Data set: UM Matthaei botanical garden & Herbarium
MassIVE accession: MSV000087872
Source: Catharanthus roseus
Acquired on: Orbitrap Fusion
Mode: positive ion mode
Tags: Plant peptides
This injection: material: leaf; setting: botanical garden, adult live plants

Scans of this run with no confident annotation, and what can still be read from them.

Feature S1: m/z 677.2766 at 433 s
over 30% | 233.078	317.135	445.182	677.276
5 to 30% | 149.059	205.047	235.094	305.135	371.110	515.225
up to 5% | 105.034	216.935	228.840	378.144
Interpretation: Likely formula C32H46O14 ([M+Na]+, ion C32H46NaO14+).
Annotated peaks: 149.059 C9H9O2+ | 205.047 C9H10NaO4+ | 233.078 C11H14NaO4+ | 235.094 C11H16NaO4+ | 305.135 C15H22NaO5+ | 317.135 C16H22NaO5+ | 371.110 C18H20NaO7+ | 445.182 C22H30NaO8+ | 515.225 C26H36NaO9+ | 677.276 C32H46NaO14+ precursor

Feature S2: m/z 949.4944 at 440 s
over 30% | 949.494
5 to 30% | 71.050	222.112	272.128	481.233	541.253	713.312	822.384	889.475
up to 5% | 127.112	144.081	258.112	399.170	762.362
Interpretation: Neutral losses: C2H4O2 to 889.475. By mass alone: 144.081 C10H10N+, 71.050 C4H7O+.

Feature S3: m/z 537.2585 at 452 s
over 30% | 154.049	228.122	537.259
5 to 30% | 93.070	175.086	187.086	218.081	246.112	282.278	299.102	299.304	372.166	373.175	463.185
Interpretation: By mass alone: 93.070 C7H9+. Candidate ion formulas, none certain: C30H37N2O7+ (score 0.12, explains 90%).

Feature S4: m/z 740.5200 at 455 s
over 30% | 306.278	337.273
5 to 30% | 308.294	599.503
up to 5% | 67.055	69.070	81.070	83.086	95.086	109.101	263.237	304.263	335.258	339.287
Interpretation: [M+H]+ of C41H74NO8P; a weak lead is LNAPE 18:2/N-18:2, CCCCCC=CCC=CCCCCCCCC(=O)NCCOP(=O)(O)OCC(O)COC(=O)CCCCCCCC=CCC=CCCCCC or something close to it. Likely class: Glycerophospholipids.
Chance of each structure for C41H74NO8P [M+H]+: LNAPE 18:2/N-18:2, CCCCCC=CCC=CCCCCCCCC(=O)NCCOP(=O)(O)OCC(O)COC(=O)CCCCCCCC=CCC=CCCCCC: 0.62 | other: 0.38
Annotated peaks: 81.070 C6H9+ | 95.086 C7H11+ | 304.263 C20H34NO+ | 306.278 C20H36NO+ | 308.294 C20H38NO+ | 337.273 C21H37O3+ | 599.503 C39H67O4+

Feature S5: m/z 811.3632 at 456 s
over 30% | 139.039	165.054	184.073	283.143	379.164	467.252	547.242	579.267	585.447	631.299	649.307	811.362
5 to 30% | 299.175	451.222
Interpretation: Neutral losses: C6H12O6 to 631.299.

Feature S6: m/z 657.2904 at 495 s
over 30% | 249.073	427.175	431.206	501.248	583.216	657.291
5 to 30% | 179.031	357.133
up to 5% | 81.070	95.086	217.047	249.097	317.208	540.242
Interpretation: Best ion formula, uncertain: C36H41N4O8+. A better scan would help confirm this.
Annotated peaks: 81.070 C6H9+ | 95.086 C7H11+ | 179.031 C4H7N2O6+ | 217.047 C7H9N2O6+ | 249.073 C8H13N2O7+ | 317.208 C15H29N2O5+ | 583.216 C32H31N4O7+ | 657.291 C36H41N4O8+ precursor

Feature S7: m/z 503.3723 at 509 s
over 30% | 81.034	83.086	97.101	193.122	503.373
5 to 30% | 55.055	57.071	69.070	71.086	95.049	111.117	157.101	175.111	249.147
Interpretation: Best ion formula, uncertain: C31H51O5+.
Annotated peaks: 55.055 C4H7+ | 57.071 C4H9+ | 69.070 C5H9+ | 71.086 C5H11+ | 81.034 C5H5O+ | 83.086 C6H11+ | 95.049 C6H7O+ | 97.101 C7H13+ | 111.117 C8H15+ | 157.101 C12H13+ | 175.111 C12H15O+ | 193.122 C12H17O2+ | 503.373 C31H51O5+ precursor
